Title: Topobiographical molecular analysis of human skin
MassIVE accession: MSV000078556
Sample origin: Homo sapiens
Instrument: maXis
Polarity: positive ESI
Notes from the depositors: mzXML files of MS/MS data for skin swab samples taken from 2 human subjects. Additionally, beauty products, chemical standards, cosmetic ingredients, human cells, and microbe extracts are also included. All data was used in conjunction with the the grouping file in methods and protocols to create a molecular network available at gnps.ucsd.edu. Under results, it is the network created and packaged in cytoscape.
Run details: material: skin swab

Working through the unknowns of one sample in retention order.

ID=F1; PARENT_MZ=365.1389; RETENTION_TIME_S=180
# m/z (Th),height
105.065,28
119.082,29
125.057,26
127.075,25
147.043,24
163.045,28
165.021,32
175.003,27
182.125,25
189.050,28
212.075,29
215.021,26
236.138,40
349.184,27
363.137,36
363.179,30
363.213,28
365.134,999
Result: Tentative composition C20H22NaO5+. This ion alone may not settle the call.

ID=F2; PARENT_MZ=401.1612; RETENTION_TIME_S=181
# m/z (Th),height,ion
156.057,403,
167.068,672,C9H11O3+
205.061,261,C15H9O+
205.086,419,C12H13O3+
217.085,980,C13H13O3+
218.084,238,
221.093,250,C16H13O+
247.095,446,C14H15O4+
254.059,242,
265.089,288,
291.095,238,
330.110,296,
331.114,634,C18H19O6+ (loss of C4H6O)
339.123,273,C20H19O5+ (loss of C2H6O2)
351.120,496,C21H19O5+ (loss of CH6O2)
383.149,999,C22H23O6+ (loss of H2O)
384.150,323,
401.156,672,precursor
Result: Tentative composition C22H25O7+.
Structure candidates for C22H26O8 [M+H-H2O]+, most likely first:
  syringaresinol, COc1cc(C2OCC3C(c4cc(OC)c(O)c(OC)c4)OCC23)cc(OC)c1O, p=0.30
  something else, p=0.70

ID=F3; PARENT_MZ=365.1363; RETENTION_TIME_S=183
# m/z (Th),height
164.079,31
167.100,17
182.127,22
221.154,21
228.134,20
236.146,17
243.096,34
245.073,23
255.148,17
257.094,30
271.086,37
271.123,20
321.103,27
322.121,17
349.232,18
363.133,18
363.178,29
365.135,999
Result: Tentative composition C20H22NaO5+. This ion alone may not settle the call.

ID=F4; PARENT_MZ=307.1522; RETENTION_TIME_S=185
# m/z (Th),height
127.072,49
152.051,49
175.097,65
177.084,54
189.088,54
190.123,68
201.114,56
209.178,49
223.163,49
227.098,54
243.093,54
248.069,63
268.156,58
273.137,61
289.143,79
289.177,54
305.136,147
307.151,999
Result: Tentative composition C15H24NaO5+. This ion alone may not settle the call.

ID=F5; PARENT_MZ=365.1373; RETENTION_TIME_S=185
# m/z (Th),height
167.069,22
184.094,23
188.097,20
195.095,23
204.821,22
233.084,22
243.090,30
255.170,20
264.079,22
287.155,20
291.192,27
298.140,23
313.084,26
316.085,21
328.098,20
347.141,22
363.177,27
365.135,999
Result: Tentative composition C20H22NaO5+. This ion alone may not settle the call.

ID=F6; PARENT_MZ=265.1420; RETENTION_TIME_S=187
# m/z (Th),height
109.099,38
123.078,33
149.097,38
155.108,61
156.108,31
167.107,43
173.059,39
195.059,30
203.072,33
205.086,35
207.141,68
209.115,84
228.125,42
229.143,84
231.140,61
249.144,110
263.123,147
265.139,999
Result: Tentative composition C15H21O4+. A better scan would help confirm this.

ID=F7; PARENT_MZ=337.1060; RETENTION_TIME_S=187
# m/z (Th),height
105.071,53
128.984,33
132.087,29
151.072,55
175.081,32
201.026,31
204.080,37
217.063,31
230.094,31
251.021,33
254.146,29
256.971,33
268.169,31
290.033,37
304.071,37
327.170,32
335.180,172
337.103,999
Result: Tentative composition C18H18NaO5+. This ion alone may not settle the call.

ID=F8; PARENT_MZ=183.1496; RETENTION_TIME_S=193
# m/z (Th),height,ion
125.058,45,
153.052,86,
156.138,999,C9H18NO+ (loss of HCN)
157.140,139,
181.048,376,
183.148,226,precursor
Result: Tentative composition C10H19N2O+. A better scan would help confirm this.

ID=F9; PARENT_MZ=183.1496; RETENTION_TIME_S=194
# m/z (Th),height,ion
96.935,91,
97.967,151,
111.043,81,
114.955,84,
119.084,95,C9H11+ (loss of CH8N2O)
121.102,126,C9H13+ (loss of CH6N2O)
125.059,84,
149.131,81,
153.053,203,
153.088,84,
155.069,158,
155.106,137,
156.137,999,C9H18NO+ (loss of HCN)
157.140,116,
165.985,77,
181.046,207,
181.167,88,
183.149,203,precursor
Result: Tentative composition C10H19N2O+.

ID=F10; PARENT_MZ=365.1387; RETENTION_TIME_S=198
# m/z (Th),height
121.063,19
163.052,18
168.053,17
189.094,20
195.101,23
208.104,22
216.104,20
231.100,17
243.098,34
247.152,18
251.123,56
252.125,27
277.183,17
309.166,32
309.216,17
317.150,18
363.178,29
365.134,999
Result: Tentative composition C20H22NaO5+. This ion alone may not settle the call.

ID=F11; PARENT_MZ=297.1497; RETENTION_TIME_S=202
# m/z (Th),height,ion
103.057,140,
105.031,272,C7H5O+
107.047,311,C7H7O+
115.054,162,C9H7+
131.045,143,
132.055,152,
133.062,201,
161.092,126,
177.090,380,C11H13O2+
211.074,999,C14H11O2+ (loss of C5H10O)
212.075,152,
225.089,337,C15H13O2+ (loss of C4H8O)
237.093,211,
241.085,149,C15H13O3+ (loss of C4H8)
275.140,130,
279.136,788,C19H19O2+ (loss of H2O)
280.143,302,
295.187,175,
Result: Tentative composition C19H21O3+.

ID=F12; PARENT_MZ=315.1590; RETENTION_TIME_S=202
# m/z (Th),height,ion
105.032,179,C7H5O+
107.048,73,C7H7O+
115.054,48,C9H7+
129.068,41,C10H9+
149.058,312,C9H9O2+
161.095,84,C11H13O+
177.090,139,C11H13O2+
211.074,320,C14H11O2+
212.076,41,
225.089,180,C15H13O2+ (loss of C4H10O2)
226.092,62,
237.091,124,C16H13O2+ (loss of C3H10O2)
241.084,87,C15H13O3+ (loss of C4H10O)
253.121,67,C17H17O2+ (loss of C2H6O2)
279.136,999,C19H19O2+ (loss of 2 H2O)
280.139,161,
297.148,145,C19H21O3+ (loss of H2O)
313.160,67,
Result: Ion C19H23O4+, likely [M+H]+ of C19H22O4; structure open.

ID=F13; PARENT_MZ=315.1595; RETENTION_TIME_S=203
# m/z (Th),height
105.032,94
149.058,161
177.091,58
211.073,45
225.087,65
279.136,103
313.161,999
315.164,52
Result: Ion C19H23O4+, likely [M+H]+ of C19H22O4; structure open. Some main peaks are unassigned, so the spectrum may be mixed.

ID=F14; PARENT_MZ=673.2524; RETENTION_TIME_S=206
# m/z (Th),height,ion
140.045,57,
153.054,71,C8H9O3+
181.049,999,C9H9O4+
182.050,135,
199.060,64,C9H11O5+
313.090,67,C14H17O8+
325.089,41,C15H17O8+
331.152,144,C19H23O5+
332.154,45,
343.100,236,C15H19O9+
343.149,50,
344.106,66,
421.165,42,
Result: Ion C34H41O14+, likely [M+H]+ of C34H40O14; structure open. Likely class: Tannins.

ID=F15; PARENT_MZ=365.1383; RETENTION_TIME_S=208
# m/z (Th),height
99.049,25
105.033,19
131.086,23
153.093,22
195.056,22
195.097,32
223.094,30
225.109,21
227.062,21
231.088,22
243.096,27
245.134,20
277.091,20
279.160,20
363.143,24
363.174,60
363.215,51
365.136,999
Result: Tentative composition C20H22NaO5+. This ion alone may not settle the call.

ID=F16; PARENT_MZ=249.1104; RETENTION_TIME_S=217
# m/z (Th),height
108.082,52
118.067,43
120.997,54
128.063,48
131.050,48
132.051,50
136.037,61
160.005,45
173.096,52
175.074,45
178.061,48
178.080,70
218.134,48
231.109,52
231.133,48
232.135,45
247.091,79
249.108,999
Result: Composition C12H18NaO4+; not identified further. This ion alone may not settle the call.

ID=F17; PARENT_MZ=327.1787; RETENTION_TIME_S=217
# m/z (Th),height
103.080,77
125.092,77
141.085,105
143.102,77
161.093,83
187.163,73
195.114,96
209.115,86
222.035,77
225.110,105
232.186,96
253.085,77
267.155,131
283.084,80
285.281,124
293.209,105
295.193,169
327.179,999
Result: Composition C15H28NaO6+; not identified further. This ion alone may not settle the call.

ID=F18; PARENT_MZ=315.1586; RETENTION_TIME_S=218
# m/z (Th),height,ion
105.032,548,C7H5O+
107.049,160,C7H7O+
109.060,69,
133.062,149,
135.081,129,C9H11O+
147.043,105,C9H7O2+
149.058,999,C9H9O2+
150.063,118,
167.034,72,C8H7O4+
170.093,74,
177.091,319,C11H13O2+
178.093,80,
183.142,85,
191.102,118,
231.169,77,
251.163,83,
278.128,66,
313.157,267,
Result: Tentative composition C19H23O4+.
Structure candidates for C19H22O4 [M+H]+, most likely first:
  OCCc1cccc(OCCCc2cc3c(cc2O)CCO3)c1, p=0.06
  OCCc1ccc(OCCCc2cc3c(cc2O)CCO3)cc1, p=0.04
  something else, p=0.90

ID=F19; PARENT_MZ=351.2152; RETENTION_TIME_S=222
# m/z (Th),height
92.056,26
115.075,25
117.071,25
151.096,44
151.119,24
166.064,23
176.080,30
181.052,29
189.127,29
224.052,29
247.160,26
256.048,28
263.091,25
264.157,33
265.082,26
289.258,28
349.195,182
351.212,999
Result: Tentative composition C18H32NaO5+. This ion alone may not settle the call.

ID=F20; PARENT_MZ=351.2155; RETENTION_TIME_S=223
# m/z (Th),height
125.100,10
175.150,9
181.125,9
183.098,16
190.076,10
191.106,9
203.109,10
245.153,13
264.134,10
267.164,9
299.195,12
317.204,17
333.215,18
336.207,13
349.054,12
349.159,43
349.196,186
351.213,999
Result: Tentative composition C18H32NaO5+. This ion alone may not settle the call.

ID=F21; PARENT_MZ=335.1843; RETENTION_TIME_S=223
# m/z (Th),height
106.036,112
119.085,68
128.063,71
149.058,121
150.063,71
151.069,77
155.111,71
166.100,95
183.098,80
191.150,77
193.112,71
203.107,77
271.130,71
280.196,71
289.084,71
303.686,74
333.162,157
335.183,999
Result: Tentative composition C17H28NaO5+. This ion alone may not settle the call.

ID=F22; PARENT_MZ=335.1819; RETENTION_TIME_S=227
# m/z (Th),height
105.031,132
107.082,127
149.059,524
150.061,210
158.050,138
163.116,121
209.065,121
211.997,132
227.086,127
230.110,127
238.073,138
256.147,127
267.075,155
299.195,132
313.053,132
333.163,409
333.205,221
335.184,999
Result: Tentative composition C17H28NaO5+. This ion alone may not settle the call. Some main peaks are unassigned, so the spectrum may be mixed.

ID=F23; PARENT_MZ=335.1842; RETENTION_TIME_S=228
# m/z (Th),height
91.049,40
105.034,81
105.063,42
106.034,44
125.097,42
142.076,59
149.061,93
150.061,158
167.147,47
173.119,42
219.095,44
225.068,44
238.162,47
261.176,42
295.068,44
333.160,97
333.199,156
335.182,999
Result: Tentative composition C17H28NaO5+. This ion alone may not settle the call.

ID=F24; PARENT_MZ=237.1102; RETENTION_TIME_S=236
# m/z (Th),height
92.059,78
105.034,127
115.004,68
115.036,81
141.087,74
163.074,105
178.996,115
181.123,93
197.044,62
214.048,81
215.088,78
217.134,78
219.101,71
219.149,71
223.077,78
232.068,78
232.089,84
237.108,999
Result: Tentative composition C13H17O4+. A better scan would help confirm this.

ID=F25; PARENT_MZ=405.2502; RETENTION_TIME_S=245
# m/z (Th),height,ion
107.084,133,C8H11+
125.094,128,C8H13O+
131.081,105,
149.095,135,C10H13O+
171.100,318,C9H15O3+
189.109,268,
217.081,133,
217.142,681,C11H21O4+
218.147,143,
227.128,363,C12H19O4+
245.137,886,C12H21O5+
246.140,135,
313.201,135,C17H29O5+ (loss of C3H8O3)
369.227,526,C20H33O6+ (loss of 2 H2O)
370.234,113,
387.237,999,C20H35O7+ (loss of H2O)
388.233,145,
389.234,115,
Result: Tentative composition C20H37O8+.
